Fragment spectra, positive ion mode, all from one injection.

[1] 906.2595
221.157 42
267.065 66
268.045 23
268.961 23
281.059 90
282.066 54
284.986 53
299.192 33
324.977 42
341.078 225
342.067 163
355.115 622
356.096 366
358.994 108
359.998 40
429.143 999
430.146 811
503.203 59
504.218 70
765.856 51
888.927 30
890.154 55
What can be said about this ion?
Reads as siloxane background ion. This scan alone may not settle the call. Confidence 0.93. tR 66.3 min.

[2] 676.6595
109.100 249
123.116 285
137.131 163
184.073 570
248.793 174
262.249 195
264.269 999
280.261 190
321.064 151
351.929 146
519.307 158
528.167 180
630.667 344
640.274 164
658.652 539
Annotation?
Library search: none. Formula: undetermined. Small ions: 123.116 C9H15+, 109.100 C8H13+. tR 65.7 min.

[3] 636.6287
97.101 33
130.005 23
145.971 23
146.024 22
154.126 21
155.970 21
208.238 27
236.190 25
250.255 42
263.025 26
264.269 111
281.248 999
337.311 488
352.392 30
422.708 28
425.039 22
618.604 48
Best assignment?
Probably Cer 41:1;O2, C41H81NO3, as [M+H]+. Confidence 0.85. tR 64.8 min.
Peak formulas, by exact mass: 337.311 C22H41O2+; 281.248 C18H33O2+; 264.269 C18H34N+

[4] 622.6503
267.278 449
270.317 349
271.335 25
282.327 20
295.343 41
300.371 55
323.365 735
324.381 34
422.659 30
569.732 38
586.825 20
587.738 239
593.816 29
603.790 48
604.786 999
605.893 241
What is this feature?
Ion formula probably C41H84NO2+. tR 67.3 min.

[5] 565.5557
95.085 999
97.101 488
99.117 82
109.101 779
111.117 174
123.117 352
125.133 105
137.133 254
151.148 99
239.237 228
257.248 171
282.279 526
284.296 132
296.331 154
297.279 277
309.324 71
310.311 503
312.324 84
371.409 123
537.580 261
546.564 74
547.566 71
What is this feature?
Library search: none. Formula: undetermined. Small ions: 151.148 C11H19+, 137.133 C10H17+, 125.133 C9H17+, 123.117 C9H15+, 111.117 C8H15+, 109.101 C8H13+, 99.117 C7H15+, 97.101 C7H13+, 95.085 C7H11+. tR 65.3 min.

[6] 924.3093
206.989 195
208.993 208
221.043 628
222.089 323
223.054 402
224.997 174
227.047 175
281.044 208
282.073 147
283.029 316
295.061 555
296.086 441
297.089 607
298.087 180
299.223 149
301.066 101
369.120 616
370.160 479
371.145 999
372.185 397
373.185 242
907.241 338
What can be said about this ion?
Reads as siloxane background ion. This scan alone may not settle the call. Confidence 0.93. tR 67.4 min.

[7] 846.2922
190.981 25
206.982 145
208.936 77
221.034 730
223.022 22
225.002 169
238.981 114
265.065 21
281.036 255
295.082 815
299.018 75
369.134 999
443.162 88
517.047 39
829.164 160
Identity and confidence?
Reads as siloxane background ion. This scan alone may not settle the call. Confidence 0.93. tR 66.5 min.

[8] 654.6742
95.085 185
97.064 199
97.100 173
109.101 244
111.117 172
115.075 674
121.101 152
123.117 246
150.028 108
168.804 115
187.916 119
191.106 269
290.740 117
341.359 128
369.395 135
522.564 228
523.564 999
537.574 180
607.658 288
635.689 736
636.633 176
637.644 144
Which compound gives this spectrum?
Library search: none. Formula: undetermined. Small ions: 123.117 C9H15+, 121.101 C9H13+, 115.075 C6H11O2+, 111.117 C8H15+, 109.101 C8H13+, 97.100 C7H13+, 95.085 C7H11+. tR 66.7 min.

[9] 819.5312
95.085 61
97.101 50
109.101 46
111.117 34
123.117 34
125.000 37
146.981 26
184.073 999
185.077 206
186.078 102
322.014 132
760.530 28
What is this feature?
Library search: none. Formula: undetermined. Small ions: 97.101 C7H13+, 95.085 C7H11+. tR 66.8 min.

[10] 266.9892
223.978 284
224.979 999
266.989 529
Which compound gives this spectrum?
Reads as inorganic or metal-containing ion. Confidence 0.80. tR 66.2 min.

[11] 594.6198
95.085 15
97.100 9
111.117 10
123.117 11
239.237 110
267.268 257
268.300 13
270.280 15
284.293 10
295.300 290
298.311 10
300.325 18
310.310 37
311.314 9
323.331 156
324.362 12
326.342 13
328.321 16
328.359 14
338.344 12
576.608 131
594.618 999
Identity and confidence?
Ion formula probably C39H80NO2+. This scan alone may not settle the call. Confidence 0.73. tR 65.0 min.
Peak formulas, by exact mass: 594.618 C39H80NO2+ (precursor); 576.608 C39H78NO+ (H2O lost); 328.359 C21H46NO+; 328.321 C20H42NO2+; 326.342 C21H44NO+; 324.362 C22H46N+; 323.331 C22H43O+; 310.310 C20H40NO+; 300.325 C19H42NO+; 295.300 C20H39O+; 270.280 C17H36NO+; 268.300 C18H38N+; 267.268 C18H35O+; 239.237 C16H31O+; 95.085 C7H11+

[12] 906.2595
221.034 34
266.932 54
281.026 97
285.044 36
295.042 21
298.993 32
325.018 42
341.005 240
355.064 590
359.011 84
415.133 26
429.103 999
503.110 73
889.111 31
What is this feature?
Reads as siloxane background ion. This scan alone may not settle the call. Confidence 0.93. tR 66.3 min.

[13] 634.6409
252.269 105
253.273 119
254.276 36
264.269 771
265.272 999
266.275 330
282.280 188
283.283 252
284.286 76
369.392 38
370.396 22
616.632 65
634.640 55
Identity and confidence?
Ion formula probably C42H82NO2+. The selected precursor is its M+2 isotope peak. tR 65.6 min.

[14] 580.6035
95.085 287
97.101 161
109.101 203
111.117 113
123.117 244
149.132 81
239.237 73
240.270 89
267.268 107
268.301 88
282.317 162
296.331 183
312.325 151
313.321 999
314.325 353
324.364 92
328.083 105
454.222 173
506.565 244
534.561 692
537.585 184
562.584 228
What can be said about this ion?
C38H78NO2+; most likely C38H77NO2 as [M+H]+. No structure assigned. This scan alone may not settle the call. Confidence 0.80. tR 64.6 min.
Peak formulas, by exact mass: 534.561 C36H72NO+ (C2H6O lost); 506.565 C35H72N+ (C3H6O2 lost); 312.325 C20H42NO+; 296.331 C20H42N+; 282.317 C19H40N+; 268.301 C18H38N+; 267.268 C18H35O+; 239.237 C16H31O+; 149.132 C11H17+; 123.117 C9H15+; 111.117 C8H15+; 109.101 C8H13+; 97.101 C7H13+; 95.085 C7H11+

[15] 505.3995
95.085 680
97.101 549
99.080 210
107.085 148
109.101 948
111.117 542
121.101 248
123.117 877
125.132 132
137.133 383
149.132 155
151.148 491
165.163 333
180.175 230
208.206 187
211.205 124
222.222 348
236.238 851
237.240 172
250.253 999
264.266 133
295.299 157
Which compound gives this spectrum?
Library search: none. Ranked ion formulas (unconfirmed): C30H53N2O4+ 0.78. The first would be C30H52N2O4 as [M+H]+. If C30H53N2O4+: main product ions: 295.299 C20H39O+, 250.253 C17H32N+, 236.238 C16H30N+, 222.222 C15H28N+, 211.205 C14H27O+, 208.206 C14H26N+, 180.175 C12H22N+, 165.163 C12H21+, 151.148 C11H19+, 149.132 C11H17+, 137.133 C10H17+, 125.132 C9H17+, 123.117 C9H15+, 121.101 C9H13+, 111.117 C8H15+, 109.101 C8H13+, 107.085 C8H11+, 99.080 C6H11O+, 97.101 C7H13+, 95.085 C7H11+. tR 66.2 min.

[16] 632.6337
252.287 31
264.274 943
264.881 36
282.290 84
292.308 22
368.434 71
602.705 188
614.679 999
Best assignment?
Reads as inorganic or metal-containing ion. This scan alone may not settle the call. Confidence 0.78. tR 65.5 min.

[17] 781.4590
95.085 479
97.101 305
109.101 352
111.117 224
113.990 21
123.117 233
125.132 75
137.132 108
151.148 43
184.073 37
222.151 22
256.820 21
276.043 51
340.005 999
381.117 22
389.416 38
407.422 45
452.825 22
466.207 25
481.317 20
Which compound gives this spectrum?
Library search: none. Formula: undetermined. Small ions: 137.132 C10H17+, 125.132 C9H17+, 123.117 C9H15+, 111.117 C8H15+, 109.101 C8H13+, 97.101 C7H13+, 95.085 C7H11+. tR 65.8 min.

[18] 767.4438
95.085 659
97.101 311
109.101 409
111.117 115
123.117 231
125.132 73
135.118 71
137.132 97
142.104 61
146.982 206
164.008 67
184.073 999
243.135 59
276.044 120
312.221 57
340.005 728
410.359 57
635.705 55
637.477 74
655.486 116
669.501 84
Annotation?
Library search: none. Formula: undetermined. Small ions: 137.132 C10H17+, 135.118 C10H15+, 125.132 C9H17+, 123.117 C9H15+, 111.117 C8H15+, 109.101 C8H13+, 97.101 C7H13+, 95.085 C7H11+. tR 65.1 min.

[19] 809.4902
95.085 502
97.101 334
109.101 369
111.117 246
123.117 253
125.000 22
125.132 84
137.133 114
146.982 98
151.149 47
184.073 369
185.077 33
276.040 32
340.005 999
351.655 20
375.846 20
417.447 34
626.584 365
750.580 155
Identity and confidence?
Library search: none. Formula: undetermined. Small ions: 137.133 C10H17+, 125.132 C9H17+, 123.117 C9H15+, 111.117 C8H15+, 109.101 C8H13+, 97.101 C7H13+, 95.085 C7H11+. tR 67.3 min.

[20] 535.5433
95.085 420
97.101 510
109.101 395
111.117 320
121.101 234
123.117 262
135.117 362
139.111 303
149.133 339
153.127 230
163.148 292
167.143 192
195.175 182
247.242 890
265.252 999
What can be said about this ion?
C36H71O2+; most likely C36H70O2 as [M+H]+. No structure assigned. Likely class: Fatty Acyls. Confidence 0.86. tR 64.2 min.
Possible structures for C36H70O2 [M+H]+ (probability): 30% octadecyl (E)-octadec-11-enoate, CCCCCCC=CCCCCCCCCCC(=O)OCCCCCCCCCCCCCCCCCC; 5% 16-methylheptadecyl octadec-10-enoate, CCCCCCCC=CCCCCCCCCC(=O)OCCCCCCCCCCCCCCCC(C)C; 65% other
Peak formulas, by exact mass: 265.252 C18H33O+; 247.242 C18H31+; 195.175 C13H23O+; 167.143 C11H19O+; 163.148 C12H19+; 153.127 C10H17O+; 149.133 C11H17+; 139.111 C9H15O+; 135.117 C10H15+; 123.117 C9H15+; 121.101 C9H13+; 111.117 C8H15+; 109.101 C8H13+; 97.101 C7H13+; 95.085 C7H11+

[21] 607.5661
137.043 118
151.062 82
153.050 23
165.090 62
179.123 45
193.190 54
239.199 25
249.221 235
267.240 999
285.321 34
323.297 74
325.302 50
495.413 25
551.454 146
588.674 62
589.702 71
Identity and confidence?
Ion formula C39H75O4+; adduct and structure open. This scan alone may not settle the call. tR 65.2 min.

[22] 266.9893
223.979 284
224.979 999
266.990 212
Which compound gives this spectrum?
Reads as inorganic or metal-containing ion. Confidence 0.80. tR 64.7 min.

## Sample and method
Sample origin: Homo sapiens
Mass spectrometer: LTQ Orbitrap Velos
Material: primary lung fibroblasts
Time: 0 h
Method: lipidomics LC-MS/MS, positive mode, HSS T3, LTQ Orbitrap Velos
Treatment: icMERS-CoV infection
Project: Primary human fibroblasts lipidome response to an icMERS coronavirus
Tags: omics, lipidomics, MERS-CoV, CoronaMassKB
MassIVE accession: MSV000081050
